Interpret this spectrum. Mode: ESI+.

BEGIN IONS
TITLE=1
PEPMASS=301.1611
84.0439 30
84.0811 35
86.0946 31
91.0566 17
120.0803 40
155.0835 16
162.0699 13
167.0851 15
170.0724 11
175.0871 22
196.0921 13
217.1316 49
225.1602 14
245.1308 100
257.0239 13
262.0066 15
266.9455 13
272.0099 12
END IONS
Fragments with one fitting formula: 120.0803 C8H10N+, 84.0811 C5H10N+, 84.0439 C4H6NO+. Commonly read as 120.0803 (phenylalanine immonium), 84.0811 (lysine or pipecolate immonium), 84.0439 (glutamate or glutamine fragment), though other structures fit. Formula: undetermined. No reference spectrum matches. RT 1.9 min.

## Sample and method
Instrument: maXis
Sample: medium: fecal culture medium with bile salts; run type: medium control; strain: Propionibacterium acnes HL086PA1; extract: methanol; method: polar C18 reverse phase, positive ESI, maXis Q-ToF; time: 72 h anaerobic incubation
Title: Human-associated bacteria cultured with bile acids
